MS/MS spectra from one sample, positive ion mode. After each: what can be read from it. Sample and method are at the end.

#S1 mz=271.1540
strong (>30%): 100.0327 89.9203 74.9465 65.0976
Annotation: Best ion formula, uncertain: C14H23O5+. This ion alone may not settle the call. Much of the strong signal is not assigned to this ion. The spectrum may be mixed. It comes off at 11.4 min. CE 30.

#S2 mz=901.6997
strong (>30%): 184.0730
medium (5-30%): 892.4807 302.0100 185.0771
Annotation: Tentatively the lipid PC 42:3;O (C50H94NO9P, [M+NH4]+). Confidence 0.65. It comes off at 11.4 min. CE 30.
Annotated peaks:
184.0730: C5H15NO4P+

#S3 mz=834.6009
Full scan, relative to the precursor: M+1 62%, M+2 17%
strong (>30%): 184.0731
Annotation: Ion C48H85NO8P+, likely [M+H]+ of C48H84NO8P; structure open. Class: Glycerophospholipids. Confidence 0.98. It comes off at 11.4 min. CE 30.
Annotated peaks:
184.0731: C5H15NO4P+

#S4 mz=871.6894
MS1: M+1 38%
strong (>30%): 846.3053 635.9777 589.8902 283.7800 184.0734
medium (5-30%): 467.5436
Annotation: Best ion formula, uncertain: C49H96N2O8P+. Much of the strong signal is not assigned to this ion. It comes off at 11.4 min. CE 30.

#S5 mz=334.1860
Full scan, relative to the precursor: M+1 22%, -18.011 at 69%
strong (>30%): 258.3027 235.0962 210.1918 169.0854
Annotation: Best ion formula, uncertain: C15H28NO7+. A better scan would help confirm this. Much of the strong signal is not assigned to this ion. It comes off at 11.4 min. CE 30.

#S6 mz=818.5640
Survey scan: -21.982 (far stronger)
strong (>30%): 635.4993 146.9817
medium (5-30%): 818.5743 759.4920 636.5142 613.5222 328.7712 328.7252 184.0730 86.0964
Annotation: Best ion formula, uncertain: C45H82NNaO8P+. Class: Glycerophospholipids. Confidence 0.61. It comes off at 11.4 min. CE 30.
Annotated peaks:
86.0964: C5H12N+
146.9817: C2H5NaO4P+
613.5222: C43H67NO+•
759.4920: C42H73NaO8P+
818.5743: C45H82NNaO8P+ precursor

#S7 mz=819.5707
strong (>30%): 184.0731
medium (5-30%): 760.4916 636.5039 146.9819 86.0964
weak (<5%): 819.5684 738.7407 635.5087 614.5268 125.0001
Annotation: Best ion formula, uncertain: C45H82NNaO8P+. The selected precursor is its M+1 isotope peak. Confidence 0.78. It comes off at 11.4 min. CE 30.

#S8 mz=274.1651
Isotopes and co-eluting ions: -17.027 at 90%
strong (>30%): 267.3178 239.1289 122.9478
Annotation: Composition C13H24NO5+; not identified further. A better scan would help confirm this. It comes off at 11.4 min. CE 30.

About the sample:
Organism: Caenorhabditis elegans
Instrument: Thermo Orbitrap ID-X Tribrid
Medium: NGM plates with OP50, 51 mM NaCl
Material: whole worms (day 1 adults)
Method: positive mode lipidomics, C18
Genotype: wild type
Time: day 1 adult
Sample metadata: sample source: C.Elegans tissue
Study: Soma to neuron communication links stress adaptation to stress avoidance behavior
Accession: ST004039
